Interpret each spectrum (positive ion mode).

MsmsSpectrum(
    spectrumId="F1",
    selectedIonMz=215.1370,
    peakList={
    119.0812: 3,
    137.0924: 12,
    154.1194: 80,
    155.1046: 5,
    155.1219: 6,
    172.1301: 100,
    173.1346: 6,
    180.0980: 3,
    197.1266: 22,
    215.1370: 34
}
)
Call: Ion formula C10H19N2O3+; adduct and structure open. This scan alone may not settle the call. Much of the strong signal is not assigned to this ion. RT = 2.5 min

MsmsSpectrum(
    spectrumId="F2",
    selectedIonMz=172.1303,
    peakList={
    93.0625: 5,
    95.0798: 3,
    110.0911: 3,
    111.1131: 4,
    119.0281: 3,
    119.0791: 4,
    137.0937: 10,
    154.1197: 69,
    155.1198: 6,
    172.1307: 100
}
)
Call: Losses from the precursor: H2O to 154.1197, H2O + NH3 to 137.0937. Formula: undetermined. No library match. RT = 2.5 min

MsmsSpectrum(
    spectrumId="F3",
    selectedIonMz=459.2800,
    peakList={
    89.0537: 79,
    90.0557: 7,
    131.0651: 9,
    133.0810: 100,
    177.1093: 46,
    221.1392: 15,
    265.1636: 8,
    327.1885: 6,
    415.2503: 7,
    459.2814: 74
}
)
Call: Ion formula C20H43O11+; adduct and structure open. This scan alone may not settle the call. Much of the strong signal is not assigned to this ion. RT = 2.5 min

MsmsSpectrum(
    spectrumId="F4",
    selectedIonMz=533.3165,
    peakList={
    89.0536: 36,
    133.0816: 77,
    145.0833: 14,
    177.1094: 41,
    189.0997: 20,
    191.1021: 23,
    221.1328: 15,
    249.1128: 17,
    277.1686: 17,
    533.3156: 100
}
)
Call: Ion formula C23H49O13+; adduct and structure open. This scan alone may not settle the call. Much of the strong signal is not assigned to this ion. RT = 2.5 min

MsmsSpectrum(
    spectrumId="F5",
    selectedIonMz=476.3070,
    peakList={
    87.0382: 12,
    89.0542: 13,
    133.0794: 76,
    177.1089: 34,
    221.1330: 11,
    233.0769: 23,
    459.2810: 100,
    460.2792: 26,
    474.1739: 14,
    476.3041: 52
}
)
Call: Ion formula probably C20H46NO11+. This scan alone may not settle the call. RT = 2.5 min

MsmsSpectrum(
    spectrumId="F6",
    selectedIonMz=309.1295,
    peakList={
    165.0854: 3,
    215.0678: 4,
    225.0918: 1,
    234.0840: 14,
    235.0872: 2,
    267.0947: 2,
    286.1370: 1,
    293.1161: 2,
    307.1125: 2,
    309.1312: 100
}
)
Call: Likely formula C14H22O6 ([M+Na]+, ion C14H22NaO6+). This scan alone may not settle the call. RT = 2.5 min.
Ranked candidates for C14H22O6 [M+Na]+: COc1cc(CCCO)cc(OC)c1OC(CO)CO, p=0.39; none of these, p=0.61

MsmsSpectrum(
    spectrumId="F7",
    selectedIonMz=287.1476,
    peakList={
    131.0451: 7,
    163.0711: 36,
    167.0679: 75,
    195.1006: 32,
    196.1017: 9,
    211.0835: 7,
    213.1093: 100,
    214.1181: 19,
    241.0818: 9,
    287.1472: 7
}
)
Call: Tentatively COc1cc(CCCO)cc(OC)c1OC(CO)CO (C14H22O6, [M+H]+). This scan alone may not settle the call. RT = 2.5 min.
Peaks: m/z 167.0679 C9H11O3+ (C5H12O3 lost); m/z 195.1006 C11H15O3+ (C3H8O3 lost); m/z 213.1093 C11H17O4+ (C3H6O2 lost); m/z 287.1472 C14H23O6+ precursor
Ranked candidates for C14H22O6 [M+H]+: COc1cc(CCCO)cc(OC)c1OC(CO)CO, p=0.61; none of these, p=0.39

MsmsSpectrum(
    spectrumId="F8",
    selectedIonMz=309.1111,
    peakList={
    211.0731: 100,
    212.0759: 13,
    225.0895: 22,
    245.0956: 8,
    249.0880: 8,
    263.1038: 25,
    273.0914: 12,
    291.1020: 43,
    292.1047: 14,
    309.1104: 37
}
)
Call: Likely formula C19H16O4 ([M+H]+, ion C19H17O4+). RT = 2.6 min.
Peaks: m/z 211.0731 C14H11O2+ (C5H6O2 lost); m/z 225.0895 C15H13O2+ (C4H4O2 lost); m/z 245.0956 C18H13O+ (CH2O2 + H2O lost); m/z 249.0880 C17H13O2+ (C2H4O2 lost); m/z 263.1038 C18H15O2+ (CH2O2 lost); m/z 273.0914 C19H13O2+ (2 H2O lost); m/z 291.1020 C19H15O3+ (H2O lost); m/z 309.1104 C19H17O4+ precursor
Ranked candidates for C19H16O4 [M+H]+: O=C1C=Cc2ccc(O)c(c2)-c2cc(ccc2O)CCC(=O)C1 (in silico), p=0.13; O=C1C=CC(=O)Cc2ccc(O)c(c2)-c2cc(ccc2O)CC1 (in silico), p=0.04; none of these, p=0.83

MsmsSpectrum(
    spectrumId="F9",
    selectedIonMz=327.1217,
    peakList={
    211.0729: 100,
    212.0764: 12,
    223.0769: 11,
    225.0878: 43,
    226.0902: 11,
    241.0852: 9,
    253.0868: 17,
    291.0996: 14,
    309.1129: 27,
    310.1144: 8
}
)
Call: Likely formula C19H18O5 ([M+H]+, ion C19H19O5+). RT = 2.6 min.
Peaks: m/z 211.0729 C14H11O2+ (C5H8O3 lost); m/z 225.0878 C15H13O2+ (C4H6O3 lost); m/z 241.0852 C15H13O3+ (C4H6O2 lost); m/z 253.0868 C16H13O3+ (C3H6O2 lost); m/z 291.0996 C19H15O3+ (2 H2O lost); m/z 309.1129 C19H17O4+ (H2O lost)
Ranked candidates for C19H18O5 [M+H]+: O=C1CCc2ccc(O)c(c2)-c2cc(ccc2O)CCC(=O)C1O, p=0.11; none of these, p=0.89

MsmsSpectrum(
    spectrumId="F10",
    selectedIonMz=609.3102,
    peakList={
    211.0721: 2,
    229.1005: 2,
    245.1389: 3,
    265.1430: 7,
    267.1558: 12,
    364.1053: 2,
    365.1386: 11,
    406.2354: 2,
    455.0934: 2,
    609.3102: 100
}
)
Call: Likely formula C26H50O14 ([M+Na]+, ion C26H50NaO14+). This ion alone may not settle the call. RT = 2.6 min.
Peaks: m/z 229.1005 C18H13+; m/z 245.1389 C12H21O5+; m/z 265.1430 C15H21O4+; m/z 609.3102 C26H50NaO14+ precursor

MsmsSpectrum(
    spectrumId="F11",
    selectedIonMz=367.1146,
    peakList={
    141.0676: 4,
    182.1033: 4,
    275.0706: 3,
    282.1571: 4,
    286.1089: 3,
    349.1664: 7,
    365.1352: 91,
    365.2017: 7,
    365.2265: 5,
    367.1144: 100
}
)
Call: Ion formula probably C19H20NaO6+. This ion alone may not settle the call. RT = 2.6 min

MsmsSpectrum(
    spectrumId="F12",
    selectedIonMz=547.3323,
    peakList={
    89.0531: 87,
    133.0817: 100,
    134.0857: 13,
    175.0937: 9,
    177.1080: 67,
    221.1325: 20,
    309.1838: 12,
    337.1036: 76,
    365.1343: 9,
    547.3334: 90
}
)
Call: Ion formula probably C24H51O13+. This scan alone may not settle the call. Much of the strong signal is not assigned to this ion. RT = 2.6 min

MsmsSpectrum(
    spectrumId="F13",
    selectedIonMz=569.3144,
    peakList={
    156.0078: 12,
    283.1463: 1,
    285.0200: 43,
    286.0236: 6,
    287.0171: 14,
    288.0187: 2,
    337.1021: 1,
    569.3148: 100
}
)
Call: Likely dodecaethylene glycol, OCCOCCOCCOCCOCCOCCOCCOCCOCCOCCOCCOCCO (C24H50O13, [M+Na]+). This ion alone may not settle the call. RT = 2.6 min

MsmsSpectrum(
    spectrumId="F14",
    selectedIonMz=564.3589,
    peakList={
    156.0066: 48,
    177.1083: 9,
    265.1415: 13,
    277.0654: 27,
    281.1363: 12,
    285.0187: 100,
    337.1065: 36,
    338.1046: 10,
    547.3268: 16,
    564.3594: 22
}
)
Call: Ion formula probably C24H54NO13+. This scan alone may not settle the call. RT = 2.6 min

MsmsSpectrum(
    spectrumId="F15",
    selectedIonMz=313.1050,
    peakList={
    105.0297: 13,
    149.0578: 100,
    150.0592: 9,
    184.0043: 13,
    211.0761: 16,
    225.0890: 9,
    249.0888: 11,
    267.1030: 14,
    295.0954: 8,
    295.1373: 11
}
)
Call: Likely formula C18H16O5 ([M+H]+, ion C18H17O5+). RT = 2.6 min.
Peaks: m/z 149.0578 C9H9O2+ (C9H8O3 lost); m/z 211.0761 C14H11O2+ (C4H6O3 lost); m/z 225.0890 C15H13O2+ (C3H4O3 lost); m/z 249.0888 C17H13O2+ (CH2O2 + H2O lost); m/z 267.1030 C17H15O3+ (CH2O2 lost); m/z 295.0954 C18H15O4+ (H2O lost)

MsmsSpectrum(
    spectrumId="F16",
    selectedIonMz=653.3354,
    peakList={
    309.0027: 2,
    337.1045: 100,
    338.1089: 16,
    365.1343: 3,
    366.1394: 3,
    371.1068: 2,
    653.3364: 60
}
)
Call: Likely formula C28H54O15 ([M+Na]+, ion C28H54NaO15+). This ion alone may not settle the call. RT = 2.6 min

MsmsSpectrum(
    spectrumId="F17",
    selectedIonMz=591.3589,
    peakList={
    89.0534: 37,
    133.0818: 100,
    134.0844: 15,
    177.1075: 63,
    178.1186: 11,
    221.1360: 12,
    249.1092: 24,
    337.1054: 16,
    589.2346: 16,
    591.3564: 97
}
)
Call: Ion formula C26H55O14+; adduct and structure open. This scan alone may not settle the call. Much of the strong signal is not assigned to this ion. RT = 2.6 min

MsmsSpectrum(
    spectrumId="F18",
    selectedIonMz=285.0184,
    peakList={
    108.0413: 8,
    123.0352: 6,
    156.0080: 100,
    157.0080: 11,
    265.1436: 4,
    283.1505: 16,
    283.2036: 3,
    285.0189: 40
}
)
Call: Likely Sulfachloropyridazine, Nc1ccc(S(=O)(=O)Nc2ccc(Cl)nn2)cc1 (C10H9ClN4O2S, [M+H]+). Likely class: Benzene and substituted derivatives. RT = 2.6 min.
Ranked candidates for C10H9ClN4O2S [M+H]+: Sulfachloropyridazine, Nc1ccc(S(=O)(=O)Nc2ccc(Cl)nn2)cc1, p=0.76; Sulfaclozine, Nc1ccc(S(=O)(=O)Nc2cncc(Cl)n2)cc1, p=0.15; none of these, p=0.09

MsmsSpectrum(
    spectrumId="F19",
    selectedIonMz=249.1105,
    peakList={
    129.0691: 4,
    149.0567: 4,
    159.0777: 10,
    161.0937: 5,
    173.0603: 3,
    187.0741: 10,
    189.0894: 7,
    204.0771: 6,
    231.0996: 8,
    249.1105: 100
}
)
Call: Ion formula probably C14H17O4+. RT = 2.7 min

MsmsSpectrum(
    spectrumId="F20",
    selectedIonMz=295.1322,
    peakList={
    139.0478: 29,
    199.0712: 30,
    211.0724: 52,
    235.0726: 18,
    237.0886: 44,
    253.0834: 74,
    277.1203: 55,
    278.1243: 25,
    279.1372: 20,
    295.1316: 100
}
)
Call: Likely formula C19H18O3 ([M+H]+, ion C19H19O3+). RT = 2.7 min.
Peaks: m/z 211.0724 C14H11O2+ (C5H8O lost); m/z 235.0726 C16H11O2+ (C3H8O lost); m/z 237.0886 C16H13O2+ (C3H6O lost); m/z 253.0834 C16H13O3+ (C3H6 lost); m/z 277.1203 C19H17O2+ (H2O lost); m/z 295.1316 C19H19O3+ precursor
Ranked candidates for C19H18O3 [M+H]+: O=C1C=CCCc2ccc(O)c(c2)-c2cc(ccc2O)CC1, p=0.06; O=C1C=CCCCc2ccc(O)c(c2)-c2cc(ccc2O)C1, p=0.06; O=C1C=CCc2ccc(O)c(c2)-c2cc(ccc2O)CCC1, p=0.04; none of these, p=0.84

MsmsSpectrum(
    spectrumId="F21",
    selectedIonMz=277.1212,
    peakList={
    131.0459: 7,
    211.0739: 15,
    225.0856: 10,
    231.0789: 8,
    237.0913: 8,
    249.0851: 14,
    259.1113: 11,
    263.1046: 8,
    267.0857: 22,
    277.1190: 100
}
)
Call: Losses from the precursor: H2O to 259.1113, C2H6O to 231.0789. Formula: undetermined. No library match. RT = 2.7 min

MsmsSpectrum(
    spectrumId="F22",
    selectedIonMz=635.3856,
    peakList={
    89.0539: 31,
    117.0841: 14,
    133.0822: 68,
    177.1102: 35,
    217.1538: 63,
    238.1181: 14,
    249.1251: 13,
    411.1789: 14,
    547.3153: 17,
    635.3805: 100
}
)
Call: Ion formula probably C28H59O15+. RT = 2.7 min

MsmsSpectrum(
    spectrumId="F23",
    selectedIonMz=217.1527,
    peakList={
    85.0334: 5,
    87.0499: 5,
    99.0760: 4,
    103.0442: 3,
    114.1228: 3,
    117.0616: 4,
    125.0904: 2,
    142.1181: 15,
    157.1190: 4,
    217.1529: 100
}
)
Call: Likely formula C10H20N2O3 ([M+H]+, ion C10H21N2O3+). RT = 2.7 min

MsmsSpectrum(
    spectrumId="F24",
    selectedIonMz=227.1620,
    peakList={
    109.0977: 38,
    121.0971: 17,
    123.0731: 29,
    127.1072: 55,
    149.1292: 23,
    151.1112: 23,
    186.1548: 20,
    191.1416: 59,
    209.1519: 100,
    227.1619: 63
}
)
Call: Likely formula C13H22O3 ([M+H]+, ion C13H23O3+). Much of the strong signal is not assigned to this ion. RT = 2.7 min

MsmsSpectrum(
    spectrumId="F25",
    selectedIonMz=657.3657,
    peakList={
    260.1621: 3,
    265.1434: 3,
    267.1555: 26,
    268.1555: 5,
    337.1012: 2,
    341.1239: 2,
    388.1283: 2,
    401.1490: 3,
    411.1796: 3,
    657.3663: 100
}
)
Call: Likely HO-PEG14-OH, OCCOCCOCCOCCOCCOCCOCCOCCOCCOCCOCCOCCOCCOCCO (C28H58O15, [M+Na]+). This ion alone may not settle the call. RT = 2.7 min.
Peaks: m/z 265.1434 C15H21O4+; m/z 341.1239 C16H21O8+; m/z 411.1796 C15H32NaO11+; m/z 657.3663 C28H58NaO15+ precursor

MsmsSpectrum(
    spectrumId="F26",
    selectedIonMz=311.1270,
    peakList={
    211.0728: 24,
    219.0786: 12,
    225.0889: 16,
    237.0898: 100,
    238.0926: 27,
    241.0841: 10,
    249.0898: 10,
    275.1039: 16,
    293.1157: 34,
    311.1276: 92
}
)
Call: Likely formula C19H18O4 ([M+H]+, ion C19H19O4+). RT = 2.7 min.
Peaks: m/z 211.0728 C14H11O2+ (C5H8O2 lost); m/z 219.0786 C16H11O+ (C3H8O3 lost); m/z 225.0889 C15H13O2+ (C4H6O2 lost); m/z 237.0898 C16H13O2+ (C3H6O2 lost); m/z 241.0841 C15H13O3+ (C4H6O lost); m/z 249.0898 C17H13O2+ (C2H6O2 lost); m/z 275.1039 C19H15O2+ (2 H2O lost); m/z 293.1157 C19H17O3+ (H2O lost); m/z 311.1276 C19H19O4+ precursor
Ranked candidates for C19H18O4 [M+H]+: O=C1CCc2ccc(O)c(c2)-c2cc(ccc2O)CCC2OC12, p=0.17; O=C1C=CCCc2ccc(O)c(c2)-c2cc(ccc2O)CC1O, p=0.07; O=C1Cc2ccc(O)c(c2)-c2cc(ccc2O)CCCC2OC12, p=0.05; O=C1C=CC(O)Cc2ccc(O)c(c2)-c2cc(ccc2O)CC1, p=0.03; none of these, p=0.68

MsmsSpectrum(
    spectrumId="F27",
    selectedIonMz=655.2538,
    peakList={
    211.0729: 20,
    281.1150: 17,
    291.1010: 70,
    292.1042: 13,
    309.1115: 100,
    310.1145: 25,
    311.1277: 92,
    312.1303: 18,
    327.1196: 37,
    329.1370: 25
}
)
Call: Ion formula probably C38H39O10+. RT = 2.8 min.
Peaks: m/z 211.0729 C14H11O2+; m/z 281.1150 C18H17O3+; m/z 291.1010 C19H15O3+; m/z 309.1115 C19H17O4+; m/z 311.1277 C19H19O4+; m/z 327.1196 C19H19O5+; m/z 329.1370 C19H21O5+

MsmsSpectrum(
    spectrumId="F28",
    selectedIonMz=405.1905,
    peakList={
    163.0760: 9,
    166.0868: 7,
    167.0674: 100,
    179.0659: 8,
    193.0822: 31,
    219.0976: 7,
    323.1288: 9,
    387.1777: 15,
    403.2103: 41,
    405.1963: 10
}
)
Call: Ion formula probably C22H29O7+. Much of the strong signal is not assigned to this ion. RT = 2.8 min

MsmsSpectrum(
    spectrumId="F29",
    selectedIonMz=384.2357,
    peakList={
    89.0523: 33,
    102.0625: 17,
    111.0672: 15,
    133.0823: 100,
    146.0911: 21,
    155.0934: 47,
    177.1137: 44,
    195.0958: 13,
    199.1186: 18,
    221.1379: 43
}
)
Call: Ion formula C18H35NNaO6+; adduct and structure open. This ion alone may not settle the call. RT = 2.8 min

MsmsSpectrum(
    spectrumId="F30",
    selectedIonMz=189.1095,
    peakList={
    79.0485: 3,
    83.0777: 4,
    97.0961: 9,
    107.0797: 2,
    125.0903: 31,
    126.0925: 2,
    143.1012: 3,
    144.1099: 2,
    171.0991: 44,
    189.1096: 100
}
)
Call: Tentatively Azelaic acid, O=C(O)CCCCCCCC(=O)O (C9H16O4, [M+H]+). Likely class: Fatty Acyls. RT = 2.8 min.
Peaks: m/z 171.0991 C9H15O3+ (H2O lost); m/z 189.1096 C9H17O4+ precursor
Ranked candidates for C9H16O4 [M+H]+: Azelaic acid, O=C(O)CCCCCCCC(=O)O, p=0.68; none of these, p=0.32

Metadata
Organism or sample type: Homo sapiens
MS platform: maXis
Study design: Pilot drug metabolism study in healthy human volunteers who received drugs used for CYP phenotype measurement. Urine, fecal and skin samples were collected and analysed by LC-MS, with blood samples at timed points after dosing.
Clinical group: healthy
Material: skin
Study: DrugMetabolism
